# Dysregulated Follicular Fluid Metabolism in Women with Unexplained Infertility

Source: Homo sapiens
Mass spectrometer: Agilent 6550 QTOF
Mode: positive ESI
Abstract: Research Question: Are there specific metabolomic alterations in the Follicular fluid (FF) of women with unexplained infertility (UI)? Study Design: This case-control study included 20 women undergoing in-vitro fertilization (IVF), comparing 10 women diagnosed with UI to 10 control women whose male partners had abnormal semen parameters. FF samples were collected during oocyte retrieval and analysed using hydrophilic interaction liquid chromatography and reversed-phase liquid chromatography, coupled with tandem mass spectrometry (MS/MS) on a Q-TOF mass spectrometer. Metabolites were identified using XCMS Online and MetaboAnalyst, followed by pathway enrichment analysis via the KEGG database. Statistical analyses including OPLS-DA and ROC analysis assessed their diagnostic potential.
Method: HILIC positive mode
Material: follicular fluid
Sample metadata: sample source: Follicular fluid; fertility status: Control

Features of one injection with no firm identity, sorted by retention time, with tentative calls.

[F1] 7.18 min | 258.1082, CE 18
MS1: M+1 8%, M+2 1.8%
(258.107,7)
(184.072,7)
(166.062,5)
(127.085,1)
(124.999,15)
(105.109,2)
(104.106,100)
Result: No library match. Formula candidates: C8H21NO6P+, score 0.31; C10H21KNO4+, score 0.13. Small ions: 104.106 C5H14NO+. Often a marker: 104.106 (choline); isomers are possible.

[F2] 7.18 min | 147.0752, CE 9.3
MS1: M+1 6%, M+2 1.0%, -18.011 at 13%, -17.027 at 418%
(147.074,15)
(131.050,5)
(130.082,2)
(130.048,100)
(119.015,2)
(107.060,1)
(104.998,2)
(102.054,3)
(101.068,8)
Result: Tentatively Glutamine, NC(=O)CCC(N)C(=O)O (C5H10N2O3, [M+H]+).
Possible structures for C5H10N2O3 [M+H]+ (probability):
60% Glutamine, NC(=O)CCC(N)C(=O)O
40% none of these
Assigned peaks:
m/z 147.074 C5H11N2O3+ precursor
m/z 130.048 C5H8NO3+ (loss of NH3)

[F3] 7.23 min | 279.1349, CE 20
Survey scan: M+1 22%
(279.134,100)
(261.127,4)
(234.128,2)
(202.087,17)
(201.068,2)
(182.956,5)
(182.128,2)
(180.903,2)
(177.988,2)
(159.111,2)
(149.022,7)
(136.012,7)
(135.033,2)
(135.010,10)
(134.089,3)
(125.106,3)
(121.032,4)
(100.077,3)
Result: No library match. No formula scored well. Small ions: 159.111 C7H15N2O2+, 125.106 C7H13N2+.

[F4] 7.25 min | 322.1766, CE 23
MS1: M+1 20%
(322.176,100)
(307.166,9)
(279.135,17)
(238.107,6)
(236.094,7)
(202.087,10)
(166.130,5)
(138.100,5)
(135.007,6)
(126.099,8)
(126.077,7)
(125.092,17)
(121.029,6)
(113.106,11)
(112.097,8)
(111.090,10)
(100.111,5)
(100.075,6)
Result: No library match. No formula scored well. Small ions: 113.106 C6H13N2+, 100.111 C6H14N+, 100.075 C5H10NO+.

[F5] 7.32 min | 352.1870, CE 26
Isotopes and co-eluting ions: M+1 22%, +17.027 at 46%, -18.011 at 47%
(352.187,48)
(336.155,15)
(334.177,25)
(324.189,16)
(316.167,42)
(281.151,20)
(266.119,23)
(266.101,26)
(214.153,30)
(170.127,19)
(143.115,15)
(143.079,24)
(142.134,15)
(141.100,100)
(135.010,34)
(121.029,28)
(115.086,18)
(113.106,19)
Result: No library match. No formula scored well. Small ions: 170.127 C8H16N3O+, 115.086 C5H11N2O+, 113.106 C6H13N2+.

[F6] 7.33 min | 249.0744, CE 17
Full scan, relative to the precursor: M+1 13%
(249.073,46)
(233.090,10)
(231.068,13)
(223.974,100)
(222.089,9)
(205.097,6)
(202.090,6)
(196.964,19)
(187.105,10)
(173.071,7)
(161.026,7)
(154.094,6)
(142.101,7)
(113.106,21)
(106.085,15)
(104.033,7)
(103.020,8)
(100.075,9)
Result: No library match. No formula scored well. Small ions: 113.106 C6H13N2+, 106.085 C4H12NO2+, 104.033 C3H6NO3+, 100.075 C5H10NO+.

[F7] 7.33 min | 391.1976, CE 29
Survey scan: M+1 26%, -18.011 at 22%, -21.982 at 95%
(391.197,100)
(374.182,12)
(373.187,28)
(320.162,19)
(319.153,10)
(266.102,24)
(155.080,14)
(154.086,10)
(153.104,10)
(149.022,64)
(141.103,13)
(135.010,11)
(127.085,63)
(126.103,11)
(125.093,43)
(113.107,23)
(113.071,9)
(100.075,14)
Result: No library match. No formula scored well. Neutral losses: H2O to 373.187. Small ions: 155.080 C7H11N2O2+, 127.085 C6H11N2O+, 100.075 C5H10NO+.

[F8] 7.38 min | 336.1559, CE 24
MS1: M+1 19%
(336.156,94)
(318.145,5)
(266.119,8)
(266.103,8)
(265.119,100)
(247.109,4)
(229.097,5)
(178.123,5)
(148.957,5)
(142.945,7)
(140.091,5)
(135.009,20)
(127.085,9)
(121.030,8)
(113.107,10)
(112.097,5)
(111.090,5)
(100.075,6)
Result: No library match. Formula candidates: C21H22NO3+, score 0.54. Under C21H22NO3+: fragment formulas: 318.145 C21H20NO2+, 265.119 C18H17O2+, 247.109 C18H15O+, 100.075 C5H10NO+.

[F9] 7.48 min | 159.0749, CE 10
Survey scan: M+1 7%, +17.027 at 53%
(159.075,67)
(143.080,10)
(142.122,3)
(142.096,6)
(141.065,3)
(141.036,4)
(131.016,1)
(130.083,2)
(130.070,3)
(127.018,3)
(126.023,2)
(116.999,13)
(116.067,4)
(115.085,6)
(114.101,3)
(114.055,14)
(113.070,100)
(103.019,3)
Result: Best ion formula, uncertain: C6H11N2O3+. This ion alone may not settle the call.
Assigned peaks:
m/z 159.075 C6H11N2O3+ precursor
m/z 115.085 C5H11N2O+ (loss of CO2)
m/z 113.070 C5H9N2O+ (loss of CH2O2)

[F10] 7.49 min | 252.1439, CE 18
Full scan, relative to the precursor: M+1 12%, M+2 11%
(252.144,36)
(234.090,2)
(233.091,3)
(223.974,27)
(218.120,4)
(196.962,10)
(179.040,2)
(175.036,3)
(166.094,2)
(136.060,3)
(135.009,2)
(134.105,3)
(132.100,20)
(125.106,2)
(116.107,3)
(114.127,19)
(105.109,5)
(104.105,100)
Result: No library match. No formula scored well. Small ions: 132.100 C6H14NO2+, 114.127 C7H16N+.

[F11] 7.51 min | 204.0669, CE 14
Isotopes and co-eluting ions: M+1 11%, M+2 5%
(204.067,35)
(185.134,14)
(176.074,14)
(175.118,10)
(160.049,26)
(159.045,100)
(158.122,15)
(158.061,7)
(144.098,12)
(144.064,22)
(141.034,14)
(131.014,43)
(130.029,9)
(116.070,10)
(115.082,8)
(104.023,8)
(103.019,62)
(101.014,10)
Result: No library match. No formula scored well. Neutral losses: CH3NO to 159.045. Small ions: 144.064 C6H10NO3+.

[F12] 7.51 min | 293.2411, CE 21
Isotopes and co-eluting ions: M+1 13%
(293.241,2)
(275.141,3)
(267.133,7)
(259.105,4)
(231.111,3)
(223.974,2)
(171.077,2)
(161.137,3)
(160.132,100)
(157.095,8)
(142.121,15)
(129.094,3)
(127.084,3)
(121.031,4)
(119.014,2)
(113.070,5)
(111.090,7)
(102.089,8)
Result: Tentatively Edetol, CC(O)CN(CCN(CC(C)O)CC(C)O)CC(C)O (C14H32N2O4, [M+H]+). The call may need more than this one scan.
Possible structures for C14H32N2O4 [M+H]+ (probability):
55% Edetol, CC(O)CN(CCN(CC(C)O)CC(C)O)CC(C)O
45% none of these
Assigned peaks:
m/z 293.241 C14H33N2O4+ precursor
m/z 160.132 C8H18NO2+
m/z 157.095 C7H13N2O2+
m/z 142.121 C8H16NO+
m/z 113.070 C5H9N2O+
m/z 111.090 C6H11N2+

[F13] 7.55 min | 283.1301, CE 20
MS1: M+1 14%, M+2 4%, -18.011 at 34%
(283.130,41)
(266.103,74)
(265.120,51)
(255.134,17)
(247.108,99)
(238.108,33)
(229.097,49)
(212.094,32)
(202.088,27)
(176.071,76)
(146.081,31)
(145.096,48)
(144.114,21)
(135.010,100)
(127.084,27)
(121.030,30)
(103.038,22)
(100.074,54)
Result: C10H23N2O5S+; most likely C10H22N2O5S as [M+H]+. No structure assigned.
Assigned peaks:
m/z 283.130 C10H23N2O5S+ precursor
m/z 266.103 C10H20NO5S+ (loss of NH3)
m/z 247.108 C10H19N2O3S+ (loss of 2 H2O)
m/z 238.108 C9H20NO4S+ (loss of CH3NO)
m/z 229.097 C10H17N2O2S+ (loss of 3 H2O)
m/z 202.088 C9H16NO2S+ (loss of CH7NO3)
m/z 145.096 C6H13N2O2+
m/z 135.010 C4H7O3S+
m/z 127.084 C6H11N2O+
m/z 121.030 C4H9O2S+
m/z 103.038 C4H7O3+
m/z 100.074 C5H10NO+

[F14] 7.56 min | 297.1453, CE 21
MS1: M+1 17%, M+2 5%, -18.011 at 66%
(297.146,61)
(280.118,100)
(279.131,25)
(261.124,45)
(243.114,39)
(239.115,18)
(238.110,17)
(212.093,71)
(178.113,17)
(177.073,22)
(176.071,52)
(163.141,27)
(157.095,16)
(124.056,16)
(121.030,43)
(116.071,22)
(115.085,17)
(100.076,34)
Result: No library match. No formula scored well. Neutral losses: NH3 to 280.118, 2 H2O to 261.124, 3 H2O to 243.114.

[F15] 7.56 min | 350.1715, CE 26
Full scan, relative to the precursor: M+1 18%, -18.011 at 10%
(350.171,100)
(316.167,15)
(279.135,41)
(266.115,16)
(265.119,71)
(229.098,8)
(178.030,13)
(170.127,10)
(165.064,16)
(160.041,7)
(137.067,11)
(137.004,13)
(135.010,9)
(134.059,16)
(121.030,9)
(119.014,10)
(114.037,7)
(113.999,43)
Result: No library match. Formula candidates: C14H28N3O5S+, score 0.76. Top candidate: [M+H]+ of C14H27N3O5S. Under C14H28N3O5S+: peaks explained: 279.135 C11H23N2O4S+, 266.115 C9H20N3O4S+, 265.119 C10H21N2O4S+, 229.098 C10H17N2O2S+, 178.030 C9H8NOS+, 170.127 C8H16N3O+, 165.064 C8H9N2O2+, 160.041 C6H10NO2S+, 137.004 C7H5OS+, 135.010 C4H7O3S+, 134.059 C8H8NO+, 121.030 C4H9O2S+, 113.999 C4H4NOS+.

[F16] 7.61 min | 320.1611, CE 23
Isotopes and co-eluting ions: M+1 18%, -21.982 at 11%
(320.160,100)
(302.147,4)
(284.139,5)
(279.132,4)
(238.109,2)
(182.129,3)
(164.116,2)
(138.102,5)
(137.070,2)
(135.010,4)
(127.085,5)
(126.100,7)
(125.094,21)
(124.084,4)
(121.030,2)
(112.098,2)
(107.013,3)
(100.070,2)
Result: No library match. No formula scored well. Neutral losses: 2 H2O to 284.139. Small ions: 164.116 C9H14N3+, 137.070 C7H9N2O+, 127.085 C6H11N2O+.

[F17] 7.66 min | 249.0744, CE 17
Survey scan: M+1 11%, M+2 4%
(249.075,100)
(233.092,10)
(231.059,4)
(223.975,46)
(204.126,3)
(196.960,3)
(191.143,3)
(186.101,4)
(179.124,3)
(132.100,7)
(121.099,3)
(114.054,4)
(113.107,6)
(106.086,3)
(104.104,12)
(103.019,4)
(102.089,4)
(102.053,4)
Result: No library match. No formula scored well. Small ions: 114.054 C5H8NO2+, 113.107 C6H13N2+, 106.086 C4H12NO2+.

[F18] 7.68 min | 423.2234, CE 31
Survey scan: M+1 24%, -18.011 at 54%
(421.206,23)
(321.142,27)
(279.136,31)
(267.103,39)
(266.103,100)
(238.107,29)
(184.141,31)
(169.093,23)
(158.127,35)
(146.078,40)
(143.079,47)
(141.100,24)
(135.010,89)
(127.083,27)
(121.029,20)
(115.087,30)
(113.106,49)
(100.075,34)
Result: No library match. No formula scored well. Small ions: 158.127 C7H16N3O+, 113.106 C6H13N2+, 100.075 C5H10NO+.

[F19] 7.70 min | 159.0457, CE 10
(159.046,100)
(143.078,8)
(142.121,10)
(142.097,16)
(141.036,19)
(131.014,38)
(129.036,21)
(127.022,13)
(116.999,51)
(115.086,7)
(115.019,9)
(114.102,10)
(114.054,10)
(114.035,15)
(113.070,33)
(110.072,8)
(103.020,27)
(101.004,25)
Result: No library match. No formula scored well. Neutral losses: H2O to 141.036, C2H4 to 131.014, CH2O to 129.036, C3H6 to 116.999. Small ions: 113.070 C5H9N2O+. The spectrum may be mixed.

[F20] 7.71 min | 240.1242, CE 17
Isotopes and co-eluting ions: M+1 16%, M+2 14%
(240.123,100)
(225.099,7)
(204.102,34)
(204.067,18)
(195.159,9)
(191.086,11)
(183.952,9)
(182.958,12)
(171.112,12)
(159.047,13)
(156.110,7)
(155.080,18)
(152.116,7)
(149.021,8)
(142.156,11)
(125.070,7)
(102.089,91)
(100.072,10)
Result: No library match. No formula scored well. Neutral losses: 2 H2O to 204.102. Small ions: 152.116 C8H14N3+.

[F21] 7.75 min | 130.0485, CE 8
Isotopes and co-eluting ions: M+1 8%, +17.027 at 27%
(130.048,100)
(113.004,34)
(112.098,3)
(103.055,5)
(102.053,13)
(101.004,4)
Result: Best ion formula, uncertain: C5H8NO3+. A better scan would help confirm this.

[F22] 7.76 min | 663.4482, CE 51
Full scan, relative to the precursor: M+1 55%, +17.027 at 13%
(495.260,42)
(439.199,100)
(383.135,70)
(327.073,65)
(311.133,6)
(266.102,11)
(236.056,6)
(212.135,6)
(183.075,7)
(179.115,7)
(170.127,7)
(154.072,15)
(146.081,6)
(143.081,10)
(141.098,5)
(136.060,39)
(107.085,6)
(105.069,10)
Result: Ion formula C42H64O4P+; adduct and structure open. Some main peaks are unassigned, so the spectrum may be mixed.

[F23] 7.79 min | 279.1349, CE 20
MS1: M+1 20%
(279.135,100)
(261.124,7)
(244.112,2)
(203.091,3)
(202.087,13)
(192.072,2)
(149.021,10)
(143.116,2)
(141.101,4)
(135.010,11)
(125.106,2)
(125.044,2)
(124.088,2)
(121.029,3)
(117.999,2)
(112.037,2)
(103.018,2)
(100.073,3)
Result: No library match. No formula scored well. Neutral losses: H2O to 261.124. Small ions: 141.101 C7H13N2O+, 125.106 C7H13N2+.

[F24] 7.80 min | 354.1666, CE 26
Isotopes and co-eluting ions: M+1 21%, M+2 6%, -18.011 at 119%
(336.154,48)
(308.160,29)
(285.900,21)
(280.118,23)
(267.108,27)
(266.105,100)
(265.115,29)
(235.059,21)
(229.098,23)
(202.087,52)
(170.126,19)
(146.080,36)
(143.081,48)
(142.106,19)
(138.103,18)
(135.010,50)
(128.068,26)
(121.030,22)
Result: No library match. No formula scored well. Neutral losses: CH2O2 to 308.160. Small ions: 146.080 C6H12NO3+.

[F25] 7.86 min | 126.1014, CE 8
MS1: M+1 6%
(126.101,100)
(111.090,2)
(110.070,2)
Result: Best ion formula, uncertain: C6H12N3+. A better scan would help confirm this.
Assigned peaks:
m/z 126.101 C6H12N3+ precursor
m/z 110.070 C5H8N3+ (loss of CH4)
